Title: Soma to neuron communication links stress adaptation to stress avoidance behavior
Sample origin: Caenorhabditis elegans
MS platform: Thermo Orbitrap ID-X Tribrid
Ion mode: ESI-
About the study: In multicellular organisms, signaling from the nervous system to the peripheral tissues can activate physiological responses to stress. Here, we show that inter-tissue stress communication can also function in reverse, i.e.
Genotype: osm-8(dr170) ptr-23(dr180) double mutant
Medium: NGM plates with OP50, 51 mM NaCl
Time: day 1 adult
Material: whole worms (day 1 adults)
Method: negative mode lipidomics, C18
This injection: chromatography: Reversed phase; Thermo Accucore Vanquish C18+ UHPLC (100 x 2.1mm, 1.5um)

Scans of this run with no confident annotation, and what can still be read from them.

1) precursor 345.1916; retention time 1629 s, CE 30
59.0138:100 = C2H3O2- / 87.0089:46 = C3H3O3- / 241.1489:23 / 121.0133:20 = C3H5O5- / 199.9540:19 / 140.0078:19 / 212.8608:18 / 82.0366:18 / 264.7921:18 / 52.0013:17
Interpretation: Ion formula C17H29O7-; adduct and structure open. A better scan would help confirm this. The spectrum may be mixed.

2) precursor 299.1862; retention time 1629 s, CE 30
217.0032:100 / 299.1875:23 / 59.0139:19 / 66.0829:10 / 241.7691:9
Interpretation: Ion formula probably C16H27O5-. Another ion of the same compound would help confirm this. Much of the strong signal is not assigned to this ion. The spectrum may be mixed.

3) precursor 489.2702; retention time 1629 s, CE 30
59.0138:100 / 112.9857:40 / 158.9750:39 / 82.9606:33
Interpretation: Ion formula probably C24H41O10-. A better scan would help confirm this. Much of the strong signal is not assigned to this ion. The spectrum may be mixed.

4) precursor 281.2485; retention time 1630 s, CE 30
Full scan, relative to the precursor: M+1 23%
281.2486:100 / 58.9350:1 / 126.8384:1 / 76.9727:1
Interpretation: Ion formula probably C18H33O2-. A better scan would help confirm this.

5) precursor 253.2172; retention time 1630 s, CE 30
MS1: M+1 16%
253.2173:100 = C16H29O2- precursor / 209.1552:38 = C13H21O2- (C3H8 lost) / 107.0563:10 / 220.2560:10
Interpretation: C16H29O2-; most likely C16H30O2 as [M-H]-. No structure assigned.

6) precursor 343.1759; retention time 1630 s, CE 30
59.0138:100 = C2H3O2- / 87.0089:67 = C3H3O3- / 179.0250:36 / 51.9468:30
Interpretation: Ion formula probably C17H27O7-. The spectrum may be mixed.

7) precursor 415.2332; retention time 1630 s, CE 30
59.0139:100 = C2H3O2- / 61.9882:25 / 87.0089:24 = C3H3O3- / 143.0722:23 = C7H11O3- / 132.0911:23 / 102.0169:20
Interpretation: Ion formula C21H35O8-; adduct and structure open. A better scan would help confirm this. The spectrum may be mixed.

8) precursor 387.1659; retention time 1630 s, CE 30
59.0139:100 = C2H3O2- / 141.0168:53 / 146.8199:27
Interpretation: Ion formula probably C18H27O9-. The spectrum may be mixed.

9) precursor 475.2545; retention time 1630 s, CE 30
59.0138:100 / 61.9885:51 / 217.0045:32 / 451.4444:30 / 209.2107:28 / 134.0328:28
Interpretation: Ion formula probably C23H39O10-. Another ion of the same compound would help confirm this. Much of the strong signal is not assigned to this ion. The spectrum may be mixed.

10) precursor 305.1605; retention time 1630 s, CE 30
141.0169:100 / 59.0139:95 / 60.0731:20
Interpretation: Ion formula probably C14H25O7-. A better scan would help confirm this. The spectrum may be mixed.

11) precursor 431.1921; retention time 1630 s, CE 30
59.0139:100 = C2H3O2- / 87.0087:33 = C3H3O3- / 420.9548:29 / 279.9900:25
Interpretation: Ion formula probably C20H31O10-. The spectrum may be mixed.

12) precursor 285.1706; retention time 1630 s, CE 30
59.0140:100 = C2H3O2- / 181.8248:40
Interpretation: Ion formula probably C15H25O5-. A better scan would help confirm this. The spectrum may be mixed.

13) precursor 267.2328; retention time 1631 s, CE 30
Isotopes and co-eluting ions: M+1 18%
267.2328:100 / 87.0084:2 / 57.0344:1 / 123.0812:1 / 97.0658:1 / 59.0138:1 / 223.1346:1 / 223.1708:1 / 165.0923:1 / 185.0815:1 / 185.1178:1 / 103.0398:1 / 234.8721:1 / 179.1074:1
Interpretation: C17H31O2-; most likely C17H32O2 as [M-H]-. No structure assigned.

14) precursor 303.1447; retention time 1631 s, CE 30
59.0139:100 = C2H3O2- / 87.0087:40 = C3H3O3- / 126.9698:28 / 224.9552:23
Interpretation: Ion formula probably C14H23O7-. The spectrum may be mixed.

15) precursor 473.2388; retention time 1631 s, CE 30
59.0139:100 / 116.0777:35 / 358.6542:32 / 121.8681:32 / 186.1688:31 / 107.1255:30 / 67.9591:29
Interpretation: Ion formula probably C23H37O10-. A better scan would help confirm this. Much of the strong signal is not assigned to this ion. The spectrum may be mixed.

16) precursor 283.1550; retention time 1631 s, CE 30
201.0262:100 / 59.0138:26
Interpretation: Ion formula probably C15H23O5-. A better scan would help confirm this. The spectrum may be mixed.

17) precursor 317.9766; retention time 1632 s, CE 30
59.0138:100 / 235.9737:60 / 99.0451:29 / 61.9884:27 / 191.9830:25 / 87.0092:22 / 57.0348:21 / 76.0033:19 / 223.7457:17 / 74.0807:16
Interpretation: Likely salt cluster ion: C6H11NO8PNaK-. A better scan would help confirm this. The spectrum may be mixed.

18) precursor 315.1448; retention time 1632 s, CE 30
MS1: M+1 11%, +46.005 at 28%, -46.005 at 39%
59.0139:100 = C2H3O2- / 87.0088:38 = C3H3O3- / 315.1425:26 = C15H23O7- precursor / 269.9409:20 / 150.8202:19
Interpretation: Ion formula C15H23O7-; adduct and structure open. A better scan would help confirm this.

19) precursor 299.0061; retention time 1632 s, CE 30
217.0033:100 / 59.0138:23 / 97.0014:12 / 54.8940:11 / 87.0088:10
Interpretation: No confident formula. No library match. The spectrum may be mixed.
